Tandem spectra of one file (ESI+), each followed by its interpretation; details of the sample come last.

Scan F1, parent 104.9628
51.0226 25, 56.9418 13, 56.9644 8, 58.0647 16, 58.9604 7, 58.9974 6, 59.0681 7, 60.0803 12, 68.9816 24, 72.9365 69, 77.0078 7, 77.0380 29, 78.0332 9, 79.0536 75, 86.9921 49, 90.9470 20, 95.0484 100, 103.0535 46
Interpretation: Likely inorganic or metal-containing ion. This scan alone may not settle the call. Estimated probability 0.78. RT = 241 s

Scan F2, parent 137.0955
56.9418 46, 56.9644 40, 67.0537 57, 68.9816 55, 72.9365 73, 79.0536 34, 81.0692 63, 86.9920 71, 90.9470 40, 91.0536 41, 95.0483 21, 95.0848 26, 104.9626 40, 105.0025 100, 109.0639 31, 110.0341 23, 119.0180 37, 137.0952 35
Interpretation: Tentative composition C9H13O+. Much of the strong signal is not assigned to this ion. RT = 241 s

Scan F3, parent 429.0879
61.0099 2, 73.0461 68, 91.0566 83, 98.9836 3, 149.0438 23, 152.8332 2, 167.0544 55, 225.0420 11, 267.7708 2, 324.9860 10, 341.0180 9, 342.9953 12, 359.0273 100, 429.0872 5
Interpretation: Likely siloxane background ion. Estimated probability 0.95. RT = 242 s

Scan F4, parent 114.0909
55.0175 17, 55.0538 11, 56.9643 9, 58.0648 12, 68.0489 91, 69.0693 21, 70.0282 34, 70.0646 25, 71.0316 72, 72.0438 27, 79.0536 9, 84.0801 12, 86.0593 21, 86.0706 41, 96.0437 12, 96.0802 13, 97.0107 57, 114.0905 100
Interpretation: Ion C6H12NO+, likely [M+H]+ of C6H11NO; structure open. Estimated probability 0.70. RT = 242 s.
Peak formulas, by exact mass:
  114.0905 C6H12NO+ precursor
  96.0802 C6H10N+ (H2O lost)
  86.0593 C4H8NO+ (C2H4 lost)
  84.0801 C5H10N+ (CH2O lost)
  79.0536 C6H7+ (H2O + NH3 lost)
  72.0438 C3H6NO+ (C3H6 lost)
  70.0646 C4H8N+ (C2H4O lost)
  70.0282 C3H4NO+ (C3H8 lost)
  69.0693 C5H9+ (CH3NO lost)
  68.0489 C4H6N+ (C2H6O lost)
  58.0648 C3H8N+ (C3H4O lost)
  55.0538 C4H7+ (C2H5NO lost)
  55.0175 C3H3O+ (C3H9N lost)
Possible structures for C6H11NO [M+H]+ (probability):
  Caprolactam, OC1=NCCCCC1 (0.32)
  2-imino-4-methylpentanal, CC(C)CC(=N)C=O (0.05)
  2-iminohexanal, CCCCC(=N)C=O (0.05)
  not listed (0.58)

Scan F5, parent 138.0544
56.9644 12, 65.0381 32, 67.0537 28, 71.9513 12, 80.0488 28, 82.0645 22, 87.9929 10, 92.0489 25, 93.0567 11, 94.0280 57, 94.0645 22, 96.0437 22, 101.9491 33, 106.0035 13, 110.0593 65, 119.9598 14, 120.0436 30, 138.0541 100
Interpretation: Tentatively 1-(2-hydroxyethyl)pyrrole-2-carboxylic acid, O=C(O)c1cccn1CCO or a related isomer (C7H9NO3, [M+H-H2O]+). Estimated probability 0.51. RT = 242 s.
Peak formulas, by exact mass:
  138.0541 C7H8NO2+ precursor
  120.0436 C7H6NO+ (H2O lost)
  110.0593 C6H8NO+ (CO lost)
  96.0437 C5H6NO+ (C2H2O lost)
  94.0645 C6H8N+ (CO2 lost)
  94.0280 C5H4NO+ (C2H4O lost)
  93.0567 C6H7N+•
  92.0489 C6H6N+ (CH2O2 lost)
  82.0645 C5H8N+ (C2O2 lost)
  80.0488 C5H6N+ (C2H2O2 lost)
  67.0537 C5H7+ (C2HNO2 lost)
  65.0381 C5H5+ (C2H3NO2 lost)
Possible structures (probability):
  1-(2-hydroxyethyl)pyrrole-2-carboxylic acid, O=C(O)c1cccn1CCO as [M+H-H2O]+ (0.27)
  4,5-dihydro-1H-pyrano[3,4-b]pyrrol-7-one, O=C1OCCc2cc[nH]c21 as [M+H]+ (0.03)
  not listed (0.70)

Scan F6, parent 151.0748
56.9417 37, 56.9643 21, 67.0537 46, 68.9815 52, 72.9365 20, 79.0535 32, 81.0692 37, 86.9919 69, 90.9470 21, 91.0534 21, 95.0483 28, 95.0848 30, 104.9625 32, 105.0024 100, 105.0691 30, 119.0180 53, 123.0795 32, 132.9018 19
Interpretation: Tentative composition C9H11O2+. Another ion of the same compound would help confirm this. Much of the strong signal is not assigned to this ion. RT = 242 s

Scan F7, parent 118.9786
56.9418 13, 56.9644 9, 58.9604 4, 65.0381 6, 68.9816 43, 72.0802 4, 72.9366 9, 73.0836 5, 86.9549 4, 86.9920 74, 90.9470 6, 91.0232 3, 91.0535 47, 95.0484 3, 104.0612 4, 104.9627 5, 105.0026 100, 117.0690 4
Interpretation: Reads as iron adduct ion (FeC2H7O2+). This scan alone may not settle the call. Estimated probability 0.95. RT = 242 s

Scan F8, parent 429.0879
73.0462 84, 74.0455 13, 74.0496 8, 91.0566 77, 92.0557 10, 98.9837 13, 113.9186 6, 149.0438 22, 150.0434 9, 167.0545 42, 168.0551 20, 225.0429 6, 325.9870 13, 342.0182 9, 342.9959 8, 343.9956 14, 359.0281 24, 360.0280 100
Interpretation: Likely siloxane background ion. This scan alone may not settle the call. Estimated probability 0.93. RT = 242 s

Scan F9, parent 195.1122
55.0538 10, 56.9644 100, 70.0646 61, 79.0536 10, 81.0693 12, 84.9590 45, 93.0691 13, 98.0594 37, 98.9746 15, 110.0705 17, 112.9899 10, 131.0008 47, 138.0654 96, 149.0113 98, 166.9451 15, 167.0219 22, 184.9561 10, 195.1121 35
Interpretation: Tentative composition C10H15N2O2+. Much of the strong signal is not assigned to this ion. RT = 242 s

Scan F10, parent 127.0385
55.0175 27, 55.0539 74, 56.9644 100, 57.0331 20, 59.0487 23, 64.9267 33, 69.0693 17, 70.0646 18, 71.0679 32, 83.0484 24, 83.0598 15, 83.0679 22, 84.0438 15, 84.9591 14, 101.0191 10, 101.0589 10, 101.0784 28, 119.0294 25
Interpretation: Losses from the precursor: CO2 to 83.0484. Low-mass fragments fit 83.0484 C5H7O+, 57.0331 C3H5O+, 55.0539 C4H7+, 55.0175 C3H3O+. No confident formula. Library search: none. RT = 242 s

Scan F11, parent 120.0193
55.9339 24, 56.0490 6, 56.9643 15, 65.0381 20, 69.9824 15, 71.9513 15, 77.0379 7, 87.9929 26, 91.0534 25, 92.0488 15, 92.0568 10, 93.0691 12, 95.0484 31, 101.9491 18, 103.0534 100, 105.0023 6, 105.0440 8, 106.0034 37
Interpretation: Losses from the precursor: CH4O to 87.9929. Low-mass fragments fit 65.0381 C5H5+, 56.0490 C3H6N+. No confident formula. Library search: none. RT = 242 s

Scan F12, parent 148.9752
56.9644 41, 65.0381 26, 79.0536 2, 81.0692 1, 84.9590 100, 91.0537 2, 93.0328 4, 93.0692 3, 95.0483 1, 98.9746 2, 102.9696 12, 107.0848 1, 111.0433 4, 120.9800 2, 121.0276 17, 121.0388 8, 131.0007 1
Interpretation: Likely inorganic or metal-containing ion. This scan alone may not settle the call. Estimated probability 0.78. RT = 242 s

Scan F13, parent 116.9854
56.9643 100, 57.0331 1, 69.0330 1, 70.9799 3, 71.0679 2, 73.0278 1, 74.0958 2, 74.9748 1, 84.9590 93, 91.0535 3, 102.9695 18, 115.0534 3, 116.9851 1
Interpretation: Likely inorganic or metal-containing ion. Estimated probability 0.80. RT = 242 s

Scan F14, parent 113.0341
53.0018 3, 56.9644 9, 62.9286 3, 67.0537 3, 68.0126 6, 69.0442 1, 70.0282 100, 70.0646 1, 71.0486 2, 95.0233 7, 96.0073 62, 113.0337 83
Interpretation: [M+H]+ of C4H4N2O2; best candidate, uncertain: Uracil, O=c1cc[nH]c(=O)[nH]1. Class: Diazines. Estimated probability 0.61. RT = 243 s.
Peak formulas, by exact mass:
  113.0337 C4H5N2O2+ precursor
  96.0073 C4H2NO2+ (NH3 lost)
  95.0233 C4H3N2O+ (H2O lost)
  70.0282 C3H4NO+ (HNCO lost)
  68.0126 C3H2NO+ (CH3NO lost)
Possible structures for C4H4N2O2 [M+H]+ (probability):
  Uracil, O=c1cc[nH]c(=O)[nH]1 (0.61)
  not listed (0.39)

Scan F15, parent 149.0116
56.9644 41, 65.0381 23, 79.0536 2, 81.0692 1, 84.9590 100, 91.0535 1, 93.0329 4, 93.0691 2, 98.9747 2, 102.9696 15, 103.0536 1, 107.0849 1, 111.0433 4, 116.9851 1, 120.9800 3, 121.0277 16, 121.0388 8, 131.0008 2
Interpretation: Losses from the precursor: C2H6O to 102.9696. No confident formula. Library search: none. RT = 243 s

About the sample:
Mass spectrometer: Orbitrap Fusion Lumos
Method: C18 HSS T3, positive mode
Run type: blank
Study: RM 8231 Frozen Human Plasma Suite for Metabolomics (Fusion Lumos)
